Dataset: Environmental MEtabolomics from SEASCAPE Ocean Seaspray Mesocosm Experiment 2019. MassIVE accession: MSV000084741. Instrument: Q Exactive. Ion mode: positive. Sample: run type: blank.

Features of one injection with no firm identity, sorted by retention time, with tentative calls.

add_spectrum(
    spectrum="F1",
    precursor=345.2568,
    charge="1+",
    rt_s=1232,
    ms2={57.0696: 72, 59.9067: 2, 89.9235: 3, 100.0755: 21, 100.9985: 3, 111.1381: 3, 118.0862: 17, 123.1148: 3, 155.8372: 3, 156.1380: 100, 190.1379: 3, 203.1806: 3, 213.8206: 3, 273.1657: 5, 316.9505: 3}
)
Small ions: 156.1380 C9H18NO+, 118.0862 C5H12NO2+, 100.0755 C5H10NO+, 57.0696 C4H9+. Formula candidates: C18H37N2O2S+ (62% of fragment height).

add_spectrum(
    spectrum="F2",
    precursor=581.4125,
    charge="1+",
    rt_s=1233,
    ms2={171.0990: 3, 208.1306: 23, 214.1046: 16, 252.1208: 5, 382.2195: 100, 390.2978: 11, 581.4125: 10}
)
Formula candidates: C30H58N2NaO7+ (92% of fragment height).

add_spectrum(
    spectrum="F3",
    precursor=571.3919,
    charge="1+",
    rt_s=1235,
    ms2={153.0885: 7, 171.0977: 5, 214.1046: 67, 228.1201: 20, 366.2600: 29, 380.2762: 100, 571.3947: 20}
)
Formula candidates: C28H56N2NaO8+ (79% of fragment height).

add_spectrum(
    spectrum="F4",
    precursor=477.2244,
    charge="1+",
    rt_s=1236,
    ms2={69.0696: (5, "C5H9+"), 111.1165: (12, "C8H15+"), 131.0465: 3, 171.0050: 8, 279.0623: (100, "C15H12NaO4+"), 280.0656: 14, 477.2241: (7, "C27H34NaO6+ (precursor)")}
)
[M+Na]+ of C27H34O6; a weak lead is CC(C)C(=O)OCC(C)(C)C(OC(=O)c1ccccc1C(=O)OCc1ccccc1)C(C)C or something close to it. Likely class: Benzene and substituted derivatives.
Structure candidates for C27H34O6 [M+Na]+, most likely first: CC(C)C(=O)OCC(C)(C)C(OC(=O)c1ccccc1C(=O)OCc1ccccc1)C(C)C, p=0.55; CCCC(=O)OCC(C)(C)C(OC(=O)c1ccccc1C(=O)OCc1ccccc1)C(C)C, p=0.08; CC(C)C(=O)OC(C(C)C)C(C)(C)COC(=O)c1ccccc1C(=O)OCc1ccccc1 (in silico), p=0.03; none of these, p=0.34

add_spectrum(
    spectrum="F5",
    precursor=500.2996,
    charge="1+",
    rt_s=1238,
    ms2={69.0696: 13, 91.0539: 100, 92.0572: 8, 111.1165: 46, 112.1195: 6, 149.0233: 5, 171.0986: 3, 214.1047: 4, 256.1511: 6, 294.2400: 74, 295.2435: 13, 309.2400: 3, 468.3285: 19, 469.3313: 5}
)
Small ions: 111.1165 C8H15+, 91.0539 C7H7+, 69.0696 C5H9+.

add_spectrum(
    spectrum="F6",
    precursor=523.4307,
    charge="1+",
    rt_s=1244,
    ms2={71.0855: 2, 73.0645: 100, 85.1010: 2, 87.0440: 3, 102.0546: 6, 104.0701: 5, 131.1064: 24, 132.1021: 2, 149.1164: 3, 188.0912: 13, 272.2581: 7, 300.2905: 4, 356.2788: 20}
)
Small ions: 131.1064 C7H15O2+, 104.0701 C4H10NO2+, 102.0546 C4H8NO2+, 73.0645 C4H9O+.

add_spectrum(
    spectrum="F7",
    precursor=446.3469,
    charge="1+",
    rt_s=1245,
    ms2={71.0847: 2, 73.0645: (100, "C4H9O+"), 85.1003: 4, 86.0591: 4, 104.0696: 3, 131.1062: (9, "C7H15O2+"), 188.0913: (7, "C8H14NO4+"), 245.7590: 2, 272.2563: 5, 356.2798: (17, "C20H38NO4+")}
)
Ion formula probably C24H48NO6+. Likely class: Carboxylic acids and derivatives.

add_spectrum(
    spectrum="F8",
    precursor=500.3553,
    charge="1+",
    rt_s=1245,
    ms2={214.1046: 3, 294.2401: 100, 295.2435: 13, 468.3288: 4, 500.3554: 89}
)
Formula candidates: C25H51NNaO7+ (76% of fragment height). Top candidate: [M+Na]+ of C25H51NO7. Under C25H51NNaO7+: fragments: 468.3288 C24H47NNaO6+, 294.2401 C16H33NNaO2+.

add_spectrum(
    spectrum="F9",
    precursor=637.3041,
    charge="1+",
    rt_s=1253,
    ms2={57.0696: (4, "C4H9+"), 83.0488: (8, "C5H7O+"), 141.0695: 2, 147.1165: (22, "C11H15+"), 148.1198: 7, 189.1636: 3, 227.0461: 3, 239.0462: (14, "C11H12O4P+"), 240.0503: 4, 283.1084: 2, 295.1087: (5, "C15H20O4P+"), 337.0230: (100, "C11H15O8P2+"), 338.0264: 31, 393.0857: (57, "C15H23O8P2+"), 394.0890: 28, 413.0535: 2, 469.1169: (16, "C21H27O8P2+"), 470.1199: 12, 525.1790: (25, "C25H35O8P2+"), 526.1827: 27, 581.2415: (11, "C29H43O8P2+"), 582.2446: 14}
)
Ion formula probably C33H51O8P2+.
Structure candidates for C33H50O8P2 [M+H]+, most likely first: CC(C)(C)c1ccc(OP2(=O)OCC3(CO2)COP(=O)(Oc2ccc(C(C)(C)C)cc2C(C)(C)C)OC3)c(C(C)(C)C)c1, p=0.21; CC(C)(C)c1cccc(C(C)(C)C)c1OP1(=O)OCC2(CO1)COP(=O)(Oc1c(C(C)(C)C)cccc1C(C)(C)C)OC2 (in silico), p=0.06; none of these, p=0.73

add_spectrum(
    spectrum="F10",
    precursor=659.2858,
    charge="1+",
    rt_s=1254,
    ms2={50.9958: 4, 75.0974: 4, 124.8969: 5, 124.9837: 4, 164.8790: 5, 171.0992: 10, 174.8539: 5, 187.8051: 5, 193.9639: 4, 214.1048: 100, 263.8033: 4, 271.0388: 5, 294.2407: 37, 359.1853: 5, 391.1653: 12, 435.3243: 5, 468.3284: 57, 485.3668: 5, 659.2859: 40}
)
Ion formula probably C33H50NaO8P2+. This ion alone may not settle the call.

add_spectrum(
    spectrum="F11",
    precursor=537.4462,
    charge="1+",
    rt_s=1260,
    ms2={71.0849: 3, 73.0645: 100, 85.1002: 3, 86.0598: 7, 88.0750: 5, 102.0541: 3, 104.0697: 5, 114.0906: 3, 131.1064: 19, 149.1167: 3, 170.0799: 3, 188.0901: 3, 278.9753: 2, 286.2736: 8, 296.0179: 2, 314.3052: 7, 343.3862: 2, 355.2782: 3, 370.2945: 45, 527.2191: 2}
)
Small ions: 131.1064 C7H15O2+, 88.0750 C4H10NO+, 86.0598 C4H8NO+, 73.0645 C4H9O+. Formula candidates: C28H61N2O7+ (57% of fragment height).

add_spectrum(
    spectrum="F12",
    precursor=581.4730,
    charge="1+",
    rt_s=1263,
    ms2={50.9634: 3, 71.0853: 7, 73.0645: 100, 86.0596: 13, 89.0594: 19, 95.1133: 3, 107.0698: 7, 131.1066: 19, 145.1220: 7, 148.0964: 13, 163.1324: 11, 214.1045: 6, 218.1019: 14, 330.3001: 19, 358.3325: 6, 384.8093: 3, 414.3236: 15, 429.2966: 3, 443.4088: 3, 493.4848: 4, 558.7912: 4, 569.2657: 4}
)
Small ions: 163.1324 C8H19O3+, 148.0964 C6H14NO3+, 145.1220 C8H17O2+, 131.1066 C7H15O2+, 107.0698 C4H11O3+, 89.0594 C4H9O2+, 86.0596 C4H8NO+, 73.0645 C4H9O+, 71.0853 C5H11+. Formula candidates: C30H65N2O8+ (72% of fragment height).

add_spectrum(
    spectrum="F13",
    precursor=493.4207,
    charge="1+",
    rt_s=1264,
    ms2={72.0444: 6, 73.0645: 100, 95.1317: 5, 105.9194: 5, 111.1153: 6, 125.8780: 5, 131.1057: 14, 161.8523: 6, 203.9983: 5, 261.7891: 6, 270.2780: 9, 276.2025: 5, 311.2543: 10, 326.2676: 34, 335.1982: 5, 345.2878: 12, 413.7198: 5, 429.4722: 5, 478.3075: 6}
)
Small ions: 73.0645 C4H9O+, 72.0444 C3H6NO+.

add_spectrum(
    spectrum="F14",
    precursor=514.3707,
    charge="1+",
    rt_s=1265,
    ms2={171.0989: 2, 214.1048: 2, 308.2560: (93, "C17H35NNaO2+"), 309.2594: 16, 482.3451: (5, "C25H49NNaO6+"), 514.3712: (100, "C26H53NNaO7+ (precursor)")}
)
C26H53NNaO7+; most likely C26H53NO7 as [M+Na]+. No structure assigned.

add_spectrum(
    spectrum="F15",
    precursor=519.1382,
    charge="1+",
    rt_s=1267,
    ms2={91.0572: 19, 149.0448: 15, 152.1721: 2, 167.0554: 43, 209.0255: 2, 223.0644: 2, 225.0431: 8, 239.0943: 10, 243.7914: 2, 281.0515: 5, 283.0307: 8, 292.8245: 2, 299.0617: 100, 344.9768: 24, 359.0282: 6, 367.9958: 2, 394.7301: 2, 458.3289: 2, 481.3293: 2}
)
Reads as siloxane background ion.

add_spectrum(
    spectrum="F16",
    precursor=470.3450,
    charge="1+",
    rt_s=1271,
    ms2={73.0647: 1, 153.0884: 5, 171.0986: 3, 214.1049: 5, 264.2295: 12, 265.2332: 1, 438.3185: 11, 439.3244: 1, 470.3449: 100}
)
Mass differences fit CH4O to 438.3185. Small ions: 73.0647 C4H9O+. Formula candidates: C24H49NNaO6+ (95% of fragment height).

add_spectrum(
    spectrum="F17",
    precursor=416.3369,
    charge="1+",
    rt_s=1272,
    ms2={57.0694: (5, "C4H9+"), 71.0852: (6, "C5H11+"), 73.0645: (100, "C4H9O+"), 79.0535: 3, 110.0594: 3, 131.9907: 3, 135.9765: 3, 155.0176: 4, 160.0180: 3, 171.0137: 16, 172.0127: 5, 195.9894: 3, 197.0648: 3, 227.0198: 3, 232.2456: 3, 233.1890: 5, 236.9552: 3, 290.1541: 5, 322.0224: 4, 326.0178: 8, 326.2674: (25, "C19H36NO3+")}
)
Ion formula probably C23H46NO5+.

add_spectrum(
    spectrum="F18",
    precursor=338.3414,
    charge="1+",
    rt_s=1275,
    ms2={69.0697: (53, "C5H9+"), 71.0853: (33, "C5H11+"), 81.0696: (47, "C6H9+"), 83.0853: (88, "C6H11+"), 85.1010: (31, "C6H13+"), 95.0853: (70, "C7H11+"), 97.1009: (100, "C7H13+"), 100.0755: (40, "C5H10NO+"), 109.1010: (51, "C8H13+"), 111.0803: (35, "C7H11O+"), 111.1166: (58, "C8H15+"), 114.0911: (57, "C6H12NO+"), 121.1011: (57, "C9H13+"), 125.0960: (33, "C8H13O+"), 128.1068: (40, "C7H14NO+"), 135.1167: (70, "C10H15+"), 139.1118: (32, "C9H15O+"), 149.1325: (70, "C11H17+"), 163.1485: (34, "C12H19+"), 303.3045: (53, "C22H39+"), 321.3149: (39, "C22H41O+"), 338.3412: (62, "C22H44NO+ (precursor)")}
)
C22H44NO+; most likely C22H43NO as [M+H]+. No structure assigned. Likely class: Fatty Acyls.

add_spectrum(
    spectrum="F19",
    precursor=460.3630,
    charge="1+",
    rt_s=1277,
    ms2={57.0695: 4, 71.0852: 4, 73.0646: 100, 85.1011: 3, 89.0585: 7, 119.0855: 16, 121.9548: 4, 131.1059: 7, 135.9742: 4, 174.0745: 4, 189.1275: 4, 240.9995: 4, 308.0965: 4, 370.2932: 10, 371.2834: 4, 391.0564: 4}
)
Formula candidates: C25H50NO6+ (67% of fragment height). Under C25H50NO6+: peaks explained: 370.2932 C21H40NO4+, 131.1059 C7H15O2+, 119.0855 C9H11+, 73.0646 C4H9O+.

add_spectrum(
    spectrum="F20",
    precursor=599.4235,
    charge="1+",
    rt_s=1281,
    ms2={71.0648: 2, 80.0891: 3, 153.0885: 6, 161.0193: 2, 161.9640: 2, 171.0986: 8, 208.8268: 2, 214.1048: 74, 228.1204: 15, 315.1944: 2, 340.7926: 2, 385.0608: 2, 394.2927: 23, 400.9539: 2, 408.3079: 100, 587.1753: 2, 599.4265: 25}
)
Formula candidates: C30H60N2NaO8+ (74% of fragment height).

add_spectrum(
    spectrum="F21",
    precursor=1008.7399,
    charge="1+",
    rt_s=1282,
    ms2={85.1010: (11, "C6H13+"), 87.0438: (26, "C4H7O2+"), 89.0594: (100, "C4H9O2+"), 117.0905: (12, "C6H13O2+"), 119.0921: 5, 133.0856: (48, "C6H13O3+"), 152.8986: 5, 177.1120: (12, "C8H17O4+"), 195.9615: 7, 214.1249: 5, 270.8367: 6, 434.1053: 6, 447.2792: 5, 525.3950: 6, 844.5457: 6, 917.1603: 6}
)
[M+NH4]+ of C50H102O18; a weak lead is CCCCCCCCCCCCCCCCOCCOCCOCCOCCOCCOCCOCCOCCOCCOCCOCCOCCOCCOCCOCCOCCOCCO or something close to it.
Structure candidates for C50H102O18 [M+NH4]+, most likely first: CCCCCCCCCCCCCCCCOCCOCCOCCOCCOCCOCCOCCOCCOCCOCCOCCOCCOCCOCCOCCOCCOCCO, p=0.53; none of these, p=0.47

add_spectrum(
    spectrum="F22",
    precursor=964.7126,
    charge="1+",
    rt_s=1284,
    ms2={69.9355: 4, 83.0851: (9, "C6H11+"), 85.1007: (13, "C6H13+"), 87.0437: (19, "C4H7O2+"), 89.0594: (100, "C4H9O2+"), 97.1004: (8, "C7H13+"), 117.0905: (8, "C6H13O2+"), 120.8928: 4, 133.0857: (50, "C6H13O3+"), 134.1792: 4, 177.1112: (10, "C8H17O4+"), 244.9491: 5, 413.3834: 4, 512.4725: 4, 550.5032: 5, 791.3248: 5}
)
[M+NH4]+ of C48H98O17; a weak lead is CCCCCCCCCCCCCCCCOCCOCCOCCOCCOCCOCCOCCOCCOCCOCCOCCOCCOCCOCCOCCOCCO or something close to it. Likely class: Organooxygen compounds.
Structure candidates for C48H98O17 [M+NH4]+, most likely first: CCCCCCCCCCCCCCCCOCCOCCOCCOCCOCCOCCOCCOCCOCCOCCOCCOCCOCCOCCOCCOCCO, p=0.61; none of these, p=0.39
